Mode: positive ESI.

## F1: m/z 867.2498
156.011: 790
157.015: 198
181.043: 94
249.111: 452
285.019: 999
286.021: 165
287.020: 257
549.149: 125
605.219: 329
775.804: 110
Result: Formula: undetermined. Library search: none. RT 2.7 min.

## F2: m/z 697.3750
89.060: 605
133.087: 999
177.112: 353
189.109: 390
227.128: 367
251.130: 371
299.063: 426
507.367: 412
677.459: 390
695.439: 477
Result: By mass alone: 133.087 C6H13O3+, 89.060 C4H9O2+. Formula: undetermined. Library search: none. RT 7.0 min.

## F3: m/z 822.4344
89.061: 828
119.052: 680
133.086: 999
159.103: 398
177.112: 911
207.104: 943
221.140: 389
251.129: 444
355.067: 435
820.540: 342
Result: By mass alone: 159.103 C8H15O3+, 133.086 C6H13O3+, 89.061 C4H9O2+. Formula: undetermined. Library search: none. RT 7.4 min.

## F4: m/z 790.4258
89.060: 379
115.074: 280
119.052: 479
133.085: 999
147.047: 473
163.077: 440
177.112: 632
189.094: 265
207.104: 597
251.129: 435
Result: By mass alone: 89.060 C4H9O2+. Formula: undetermined. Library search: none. RT 8.1 min.

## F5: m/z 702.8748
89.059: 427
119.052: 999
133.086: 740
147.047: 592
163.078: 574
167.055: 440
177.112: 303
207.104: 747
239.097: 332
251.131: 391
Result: By mass alone: 133.086 C6H13O3+, 89.059 C4H9O2+. Formula: undetermined. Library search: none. RT 8.1 min.

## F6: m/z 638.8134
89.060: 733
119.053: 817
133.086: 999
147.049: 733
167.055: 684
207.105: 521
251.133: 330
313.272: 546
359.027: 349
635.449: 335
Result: By mass alone: 89.060 C4H9O2+. Formula: undetermined. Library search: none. RT 8.2 min.

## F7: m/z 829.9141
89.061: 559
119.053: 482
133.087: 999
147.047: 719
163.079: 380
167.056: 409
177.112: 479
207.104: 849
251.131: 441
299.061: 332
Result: By mass alone: 133.087 C6H13O3+. Formula: undetermined. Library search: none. RT 8.5 min.

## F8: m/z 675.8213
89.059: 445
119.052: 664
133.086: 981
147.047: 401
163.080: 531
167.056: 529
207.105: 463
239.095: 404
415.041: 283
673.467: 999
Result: By mass alone: 133.086 C6H13O3+, 89.059 C4H9O2+. Formula: undetermined. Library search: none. RT 8.7 min.

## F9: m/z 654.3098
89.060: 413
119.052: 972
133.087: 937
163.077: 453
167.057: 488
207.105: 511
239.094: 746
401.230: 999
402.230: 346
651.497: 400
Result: By mass alone: 133.087 C6H13O3+, 89.060 C4H9O2+. Formula: undetermined. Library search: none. RT 8.7 min.

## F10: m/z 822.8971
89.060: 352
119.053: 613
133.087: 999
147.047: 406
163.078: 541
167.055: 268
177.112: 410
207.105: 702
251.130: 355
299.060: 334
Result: By mass alone: 133.087 C6H13O3+, 89.060 C4H9O2+. Formula: undetermined. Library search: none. RT 9.0 min.

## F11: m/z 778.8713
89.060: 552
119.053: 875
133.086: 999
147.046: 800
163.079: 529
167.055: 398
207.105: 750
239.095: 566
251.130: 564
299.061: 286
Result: By mass alone: 133.086 C6H13O3+, 89.060 C4H9O2+. Formula: undetermined. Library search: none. RT 9.0 min.

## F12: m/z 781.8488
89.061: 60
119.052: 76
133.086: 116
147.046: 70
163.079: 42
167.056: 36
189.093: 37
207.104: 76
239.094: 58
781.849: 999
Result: By mass alone: 133.086 C6H13O3+, 89.061 C4H9O2+. Formula: undetermined. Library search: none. RT 9.0 min.

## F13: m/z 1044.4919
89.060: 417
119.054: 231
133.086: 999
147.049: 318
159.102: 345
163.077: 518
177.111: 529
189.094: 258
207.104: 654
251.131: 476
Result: By mass alone: 89.060 C4H9O2+. Formula: undetermined. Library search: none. RT 9.2 min.

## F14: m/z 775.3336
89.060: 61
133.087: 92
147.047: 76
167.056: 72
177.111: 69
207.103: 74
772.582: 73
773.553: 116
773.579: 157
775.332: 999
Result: By mass alone: 133.087 C6H13O3+, 89.060 C4H9O2+. Formula: undetermined. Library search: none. RT 9.5 min.

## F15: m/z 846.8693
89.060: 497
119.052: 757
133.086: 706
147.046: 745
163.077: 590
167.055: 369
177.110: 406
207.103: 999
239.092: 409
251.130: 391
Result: By mass alone: 89.060 C4H9O2+. Formula: undetermined. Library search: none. RT 9.5 min.

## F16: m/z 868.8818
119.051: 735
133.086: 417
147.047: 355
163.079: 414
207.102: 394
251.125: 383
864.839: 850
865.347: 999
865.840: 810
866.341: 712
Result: By mass alone: 133.086 C6H13O3+. Formula: undetermined. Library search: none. RT 9.5 min.

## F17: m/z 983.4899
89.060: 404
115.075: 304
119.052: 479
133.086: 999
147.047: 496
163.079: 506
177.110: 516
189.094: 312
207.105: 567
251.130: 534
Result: By mass alone: 89.060 C4H9O2+. Formula: undetermined. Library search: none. RT 9.8 min.

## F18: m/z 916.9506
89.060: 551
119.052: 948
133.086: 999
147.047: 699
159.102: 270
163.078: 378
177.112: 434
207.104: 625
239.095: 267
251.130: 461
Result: By mass alone: 159.102 C8H15O3+, 133.086 C6H13O3+, 89.060 C4H9O2+. Formula: undetermined. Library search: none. RT 9.9 min.

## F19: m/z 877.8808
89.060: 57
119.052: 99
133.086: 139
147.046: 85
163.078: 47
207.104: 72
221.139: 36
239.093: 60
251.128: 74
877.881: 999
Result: By mass alone: 133.086 C6H13O3+, 89.060 C4H9O2+. Formula: undetermined. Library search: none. RT 9.9 min.

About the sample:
Organism or sample type: Homo sapiens
MS platform: maXis
Preparation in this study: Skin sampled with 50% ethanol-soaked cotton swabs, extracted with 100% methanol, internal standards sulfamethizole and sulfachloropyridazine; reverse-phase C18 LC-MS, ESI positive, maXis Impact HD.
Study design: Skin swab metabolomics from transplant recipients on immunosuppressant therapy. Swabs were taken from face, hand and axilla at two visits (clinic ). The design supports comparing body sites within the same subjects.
Sample: time: clinic visit; side: Right; material: face skin swab; extract: methanol 100%; clinical group: transplant recipients, chronic illness; method: reverse phase C18, ESI positive, maXis Impact HD; treatment: immunosuppressant therapy after organ transplant
Title: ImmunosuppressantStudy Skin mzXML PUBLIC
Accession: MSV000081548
